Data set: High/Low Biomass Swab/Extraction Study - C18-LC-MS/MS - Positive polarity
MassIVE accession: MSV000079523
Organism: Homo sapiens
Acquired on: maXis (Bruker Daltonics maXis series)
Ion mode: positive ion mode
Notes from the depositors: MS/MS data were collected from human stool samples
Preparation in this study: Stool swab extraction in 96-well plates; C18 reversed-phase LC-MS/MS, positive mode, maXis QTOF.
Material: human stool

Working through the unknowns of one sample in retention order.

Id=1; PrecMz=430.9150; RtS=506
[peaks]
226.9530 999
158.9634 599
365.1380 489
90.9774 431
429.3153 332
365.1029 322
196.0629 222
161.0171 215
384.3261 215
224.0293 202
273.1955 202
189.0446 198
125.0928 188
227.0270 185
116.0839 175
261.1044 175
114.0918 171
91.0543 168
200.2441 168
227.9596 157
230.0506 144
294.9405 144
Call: Fragments with one fitting formula: 91.0543 C7H7+.

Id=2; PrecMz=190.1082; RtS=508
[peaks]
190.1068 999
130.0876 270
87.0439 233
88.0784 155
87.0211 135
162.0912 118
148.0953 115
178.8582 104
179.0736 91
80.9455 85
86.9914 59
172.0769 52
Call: Best ion formula, uncertain: C8H16NO4+.

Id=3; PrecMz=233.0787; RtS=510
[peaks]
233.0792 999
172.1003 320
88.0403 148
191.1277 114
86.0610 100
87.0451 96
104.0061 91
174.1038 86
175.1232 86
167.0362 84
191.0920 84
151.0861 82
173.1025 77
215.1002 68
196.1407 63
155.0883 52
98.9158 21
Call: Fragments with one fitting formula: 88.0403 C3H6NO2+, 87.0451 C4H7O2+, 86.0610 C4H8NO+.

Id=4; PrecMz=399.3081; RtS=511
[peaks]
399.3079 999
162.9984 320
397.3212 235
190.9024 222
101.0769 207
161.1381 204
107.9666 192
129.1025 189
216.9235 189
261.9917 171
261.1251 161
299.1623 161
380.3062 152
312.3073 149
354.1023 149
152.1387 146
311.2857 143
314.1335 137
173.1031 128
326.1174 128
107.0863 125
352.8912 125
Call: Fragments with one fitting formula: 107.0863 C8H11+.

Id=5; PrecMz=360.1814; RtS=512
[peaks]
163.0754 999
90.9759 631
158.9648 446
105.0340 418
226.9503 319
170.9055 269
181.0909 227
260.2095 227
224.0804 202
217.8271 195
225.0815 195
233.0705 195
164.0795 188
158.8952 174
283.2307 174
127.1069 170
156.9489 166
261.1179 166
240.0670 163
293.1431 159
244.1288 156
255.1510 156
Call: Best ion formula, uncertain: C20H26NO5+. Much of the strong signal is not assigned to this ion.

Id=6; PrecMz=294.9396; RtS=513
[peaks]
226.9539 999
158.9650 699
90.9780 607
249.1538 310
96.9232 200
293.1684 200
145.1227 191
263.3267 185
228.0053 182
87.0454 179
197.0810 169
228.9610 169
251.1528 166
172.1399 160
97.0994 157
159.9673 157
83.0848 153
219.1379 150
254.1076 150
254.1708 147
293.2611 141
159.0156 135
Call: Fragments with one fitting formula: 87.0454 C4H7O2+, 83.0848 C6H11+.

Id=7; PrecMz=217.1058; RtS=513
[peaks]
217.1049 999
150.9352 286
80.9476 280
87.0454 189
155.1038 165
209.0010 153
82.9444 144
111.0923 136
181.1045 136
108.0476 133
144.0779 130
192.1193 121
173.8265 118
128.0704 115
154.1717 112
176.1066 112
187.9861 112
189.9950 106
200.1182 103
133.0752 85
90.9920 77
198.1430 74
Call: Fragments with one fitting formula: 111.0923 C6H11N2+.

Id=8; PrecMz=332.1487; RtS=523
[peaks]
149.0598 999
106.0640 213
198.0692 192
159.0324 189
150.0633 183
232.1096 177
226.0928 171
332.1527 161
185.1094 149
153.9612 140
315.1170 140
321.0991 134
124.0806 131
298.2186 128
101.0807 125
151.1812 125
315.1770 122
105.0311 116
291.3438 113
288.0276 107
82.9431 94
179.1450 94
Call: Best ion formula, uncertain: C18H22NO5+. A better scan would help confirm this.

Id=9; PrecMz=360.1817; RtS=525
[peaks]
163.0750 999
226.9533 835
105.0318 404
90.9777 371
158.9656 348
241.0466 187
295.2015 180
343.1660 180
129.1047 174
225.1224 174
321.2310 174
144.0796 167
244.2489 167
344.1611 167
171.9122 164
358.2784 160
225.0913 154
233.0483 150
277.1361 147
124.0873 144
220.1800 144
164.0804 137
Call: Best ion formula, uncertain: C20H26NO5+. Much of the strong signal is not assigned to this ion.

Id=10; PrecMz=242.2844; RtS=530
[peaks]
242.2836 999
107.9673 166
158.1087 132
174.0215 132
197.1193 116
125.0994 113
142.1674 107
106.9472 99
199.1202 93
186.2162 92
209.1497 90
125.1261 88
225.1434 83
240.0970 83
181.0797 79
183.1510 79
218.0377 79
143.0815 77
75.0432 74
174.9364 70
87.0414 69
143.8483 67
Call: Best ion formula, uncertain: C16H36N+.

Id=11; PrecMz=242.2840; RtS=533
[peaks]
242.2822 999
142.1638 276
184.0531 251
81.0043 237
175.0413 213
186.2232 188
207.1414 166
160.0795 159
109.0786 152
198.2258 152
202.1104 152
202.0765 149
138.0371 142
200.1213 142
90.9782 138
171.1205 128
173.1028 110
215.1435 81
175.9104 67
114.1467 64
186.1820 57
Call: Best ion formula, uncertain: C16H36N+. A better scan would help confirm this. Much of the strong signal is not assigned to this ion.

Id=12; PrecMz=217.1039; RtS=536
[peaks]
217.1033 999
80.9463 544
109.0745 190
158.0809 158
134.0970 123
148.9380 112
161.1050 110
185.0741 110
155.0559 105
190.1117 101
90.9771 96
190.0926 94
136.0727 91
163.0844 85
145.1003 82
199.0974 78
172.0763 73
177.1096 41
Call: Precursor loses HCN to 190.0926.

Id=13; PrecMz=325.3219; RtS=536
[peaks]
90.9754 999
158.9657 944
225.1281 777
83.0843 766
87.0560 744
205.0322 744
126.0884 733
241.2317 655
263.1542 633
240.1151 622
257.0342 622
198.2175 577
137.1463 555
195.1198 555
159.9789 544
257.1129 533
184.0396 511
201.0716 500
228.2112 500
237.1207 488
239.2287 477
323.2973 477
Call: Fragments with one fitting formula: 87.0560 C3H7N2O+, 83.0843 C6H11+.

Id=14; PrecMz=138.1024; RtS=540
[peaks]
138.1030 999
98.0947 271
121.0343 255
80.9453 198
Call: Best ion formula, uncertain: C7H12N3+. A better scan would help confirm this.

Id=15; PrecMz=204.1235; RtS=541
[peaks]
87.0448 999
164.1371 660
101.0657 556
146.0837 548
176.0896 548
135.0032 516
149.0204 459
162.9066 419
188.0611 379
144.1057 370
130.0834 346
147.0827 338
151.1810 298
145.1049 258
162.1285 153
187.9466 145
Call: Best ion formula, uncertain: C9H18NO4+. A better scan would help confirm this. Much of the strong signal is not assigned to this ion.

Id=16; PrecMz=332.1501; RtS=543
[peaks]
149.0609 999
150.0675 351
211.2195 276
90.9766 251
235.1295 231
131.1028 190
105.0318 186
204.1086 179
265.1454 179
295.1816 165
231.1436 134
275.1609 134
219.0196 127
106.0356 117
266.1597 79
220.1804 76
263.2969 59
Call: Best ion formula, uncertain: C18H22NO5+. A better scan would help confirm this.

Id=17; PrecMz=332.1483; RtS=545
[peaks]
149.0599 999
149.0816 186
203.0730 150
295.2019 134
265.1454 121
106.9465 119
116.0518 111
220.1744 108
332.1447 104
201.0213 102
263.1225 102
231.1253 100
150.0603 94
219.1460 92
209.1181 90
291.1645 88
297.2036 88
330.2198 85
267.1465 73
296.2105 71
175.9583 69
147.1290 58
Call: Best ion formula, uncertain: C18H22NO5+. A better scan would help confirm this. Estimated probability 0.74.
Fragment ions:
- 149.0599 C9H9O2+
- 149.0816 C6H13O4+
- 209.1181 C12H17O3+
- 265.1454 C15H21O4+
Chance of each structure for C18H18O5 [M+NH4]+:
- Diethylene glycol dibenzoate, O=C(OCCOCCOC(=O)c1ccccc1)c1ccccc1, p=12%
- other, p=88%

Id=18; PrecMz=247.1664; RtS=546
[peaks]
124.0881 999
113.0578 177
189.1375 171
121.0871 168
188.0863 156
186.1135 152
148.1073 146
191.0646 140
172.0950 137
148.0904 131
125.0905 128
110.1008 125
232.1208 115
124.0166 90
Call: The ion at 124.0881 would be the monomer if this is a proton-bound dimer. Tentative formulas, best first: C11H23N2O4+ (43% of fragment height).

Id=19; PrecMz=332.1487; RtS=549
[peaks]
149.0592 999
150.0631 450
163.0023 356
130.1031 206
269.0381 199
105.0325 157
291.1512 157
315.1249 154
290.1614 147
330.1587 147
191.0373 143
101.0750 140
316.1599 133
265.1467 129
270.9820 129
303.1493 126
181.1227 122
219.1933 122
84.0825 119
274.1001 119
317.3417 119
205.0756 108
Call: Best ion formula, uncertain: C18H22NO5+.

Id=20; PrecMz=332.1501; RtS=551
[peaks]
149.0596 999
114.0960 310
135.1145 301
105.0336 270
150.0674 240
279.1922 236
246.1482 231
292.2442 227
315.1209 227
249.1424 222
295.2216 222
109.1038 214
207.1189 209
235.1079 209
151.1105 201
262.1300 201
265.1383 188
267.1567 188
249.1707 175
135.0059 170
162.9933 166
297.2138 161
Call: Best ion formula, uncertain: C18H22NO5+. Much of the strong signal is not assigned to this ion.

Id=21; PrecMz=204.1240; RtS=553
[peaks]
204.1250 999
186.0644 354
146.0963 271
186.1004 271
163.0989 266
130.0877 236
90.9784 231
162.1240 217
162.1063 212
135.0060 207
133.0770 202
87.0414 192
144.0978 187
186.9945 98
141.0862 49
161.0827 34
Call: Best ion formula, uncertain: C9H18NO4+. A better scan would help confirm this. Much of the strong signal is not assigned to this ion.

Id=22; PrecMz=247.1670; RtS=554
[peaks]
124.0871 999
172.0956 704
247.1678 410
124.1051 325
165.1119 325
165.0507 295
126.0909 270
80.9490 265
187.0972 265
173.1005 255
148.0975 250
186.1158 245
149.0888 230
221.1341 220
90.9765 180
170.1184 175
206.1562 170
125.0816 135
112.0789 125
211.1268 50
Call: The ion at 124.0871 would be the monomer if this is a proton-bound dimer. Tentative formulas, best first: C11H23N2O4+ (45% of fragment height).
